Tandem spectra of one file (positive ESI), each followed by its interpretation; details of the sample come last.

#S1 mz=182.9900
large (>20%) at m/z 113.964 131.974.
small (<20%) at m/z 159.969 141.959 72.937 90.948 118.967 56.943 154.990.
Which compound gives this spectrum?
Likely inorganic or metal-containing ion. RT = 5.0 min

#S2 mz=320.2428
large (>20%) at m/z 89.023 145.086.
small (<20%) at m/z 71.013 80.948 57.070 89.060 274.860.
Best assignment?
[M+NH4]+ of C16H30O5; best candidate, uncertain: dibutyl 2-butoxybutanedioate, CCCCOC(=O)CC(OCCCC)C(=O)OCCCC. RT = 5.0 min.
Possible structures for C16H30O5 [M+NH4]+ (probability): 54% dibutyl 2-butoxybutanedioate, CCCCOC(=O)CC(OCCCC)C(=O)OCCCC; 15% bis(2-methylpropyl) 2-(2-methylpropoxy)butanedioate, CC(C)COC(=O)CC(OCC(C)C)C(=O)OCC(C)C; 4% bis(2-methylpropyl) 2-butoxybutanedioate, CCCCOC(CC(=O)OCC(C)C)C(=O)OCC(C)C; 27% none of these
Peak formulas, by exact mass: m/z 145.086 C7H13O3+; m/z 89.023 C3H5O3+; m/z 71.013 C3H3O2+; m/z 57.070 C4H9+

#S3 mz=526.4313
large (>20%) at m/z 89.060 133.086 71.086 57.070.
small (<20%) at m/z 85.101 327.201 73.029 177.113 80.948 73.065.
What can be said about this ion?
Tentatively CCCCCCCCCCCCCOCCOCCOCCOCCOCCOCCOCCO or a related isomer (C27H56O8, [M+NH4]+). RT = 5.0 min.
Possible structures for C27H56O8 [M+NH4]+ (probability): 70% CCCCCCCCCCCCCOCCOCCOCCOCCOCCOCCOCCO; 4% CC(C)CCCCCCCCCCOCCOCCOCCOCCOCCOCCOCCO; 26% none of these
Peak formulas, by exact mass: m/z 327.201 C14H31O8+; m/z 85.101 C6H13+; m/z 73.029 C3H5O2+; m/z 71.086 C5H11+; m/z 57.070 C4H9+

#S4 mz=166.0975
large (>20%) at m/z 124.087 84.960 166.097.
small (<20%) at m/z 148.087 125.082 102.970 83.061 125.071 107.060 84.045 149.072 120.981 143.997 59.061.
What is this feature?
Likely formula C8H11N3O ([M+H]+, ion C8H12N3O+). RT = 5.0 min.
Possible structures for C8H11N3O [M+H]+ (probability): 8% N-(2,4-diaminophenyl)acetamide, CC(=O)Nc1ccc(N)cc1N; 5% CC(=O)Nc1cnc(C)nc1C (in silico); 3% N-(2,5-dimethylpyrimidin-4-yl)acetamide, CC(=O)Nc1nc(C)ncc1C (in silico); 84% none of these
Peak formulas, by exact mass: m/z 166.097 C8H12N3O+ precursor; m/z 149.072 C8H9N2O+ (NH3 lost); m/z 148.087 C8H10N3+ (H2O lost); m/z 125.071 C6H9N2O+ (C2H3N lost); m/z 124.087 C6H10N3+ (C2H2O lost); m/z 107.060 C6H7N2+ (C2H5NO lost); m/z 84.045 C4H6NO+ (C4H6N2 lost); m/z 83.061 C4H7N2+ (C4H5NO lost)

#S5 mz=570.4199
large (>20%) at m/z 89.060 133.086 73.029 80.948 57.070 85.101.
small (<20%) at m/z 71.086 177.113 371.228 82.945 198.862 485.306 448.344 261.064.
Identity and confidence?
Likely formula C28H56O10 ([M+NH4]+, ion C28H60NO10+). RT = 5.0 min.
Possible structures for C28H56O10 [M+NH4]+ (probability): 25% CCCCCCCCCCCC(=O)OCCOCCOCCOCCOCCOCCOCCOCCO; 75% none of these
Peak formulas, by exact mass: m/z 371.228 C16H35O9+; m/z 177.113 C8H17O4+; m/z 133.086 C6H13O3+; m/z 89.060 C4H9O2+; m/z 85.101 C6H13+; m/z 73.029 C3H5O2+; m/z 71.086 C5H11+; m/z 57.070 C4H9+

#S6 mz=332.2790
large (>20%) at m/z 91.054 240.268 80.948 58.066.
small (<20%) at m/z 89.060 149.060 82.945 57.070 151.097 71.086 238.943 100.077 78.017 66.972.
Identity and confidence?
Ion formula C18H38NO4+; adduct and structure open. A better scan would help confirm this. RT = 5.0 min.
Peak formulas, by exact mass: m/z 240.268 C16H34N+ (C2H4O4 lost); m/z 151.097 C6H15O4+; m/z 91.054 C7H7+; m/z 71.086 C5H11+; m/z 57.070 C4H9+

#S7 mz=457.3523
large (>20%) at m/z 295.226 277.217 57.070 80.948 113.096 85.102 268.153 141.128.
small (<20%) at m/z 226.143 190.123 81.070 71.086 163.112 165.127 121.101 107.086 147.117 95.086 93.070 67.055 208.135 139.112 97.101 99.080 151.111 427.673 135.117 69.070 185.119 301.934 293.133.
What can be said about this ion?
Best ion formula, uncertain: C26H49O6+. RT = 5.0 min.
Peak formulas, by exact mass: m/z 295.226 C18H31O3+; m/z 165.127 C11H17O+; m/z 163.112 C11H15O+; m/z 151.111 C10H15O+; m/z 147.117 C11H15+; m/z 141.128 C9H17O+; m/z 139.112 C9H15O+; m/z 135.117 C10H15+; m/z 121.101 C9H13+; m/z 113.096 C7H13O+; m/z 107.086 C8H11+; m/z 99.080 C6H11O+; m/z 97.101 C7H13+; m/z 95.086 C7H11+; m/z 93.070 C7H9+; m/z 85.102 C6H13+; m/z 81.070 C6H9+; m/z 71.086 C5H11+; m/z 69.070 C5H9+; m/z 67.055 C5H7+; m/z 57.070 C4H9+

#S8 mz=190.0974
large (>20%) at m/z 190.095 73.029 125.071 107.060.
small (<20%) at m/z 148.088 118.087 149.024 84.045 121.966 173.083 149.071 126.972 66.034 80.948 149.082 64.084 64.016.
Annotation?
Mass differences fit C2H2O to 148.088. By mass alone: 107.060 C6H7N2+, 84.045 C4H6NO+, 66.034 C4H4N+. Often a marker: 84.045 (glutamate or glutamine fragment); isomers are possible. No formula scored well. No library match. RT = 5.1 min

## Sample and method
Source given for the study: environmental samples
MS platform: Q Exactive
Preparation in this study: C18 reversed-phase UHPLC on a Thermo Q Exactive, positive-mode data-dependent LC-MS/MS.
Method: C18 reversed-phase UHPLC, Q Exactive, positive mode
Dataset: EMP 500 Metabolomics
Tags: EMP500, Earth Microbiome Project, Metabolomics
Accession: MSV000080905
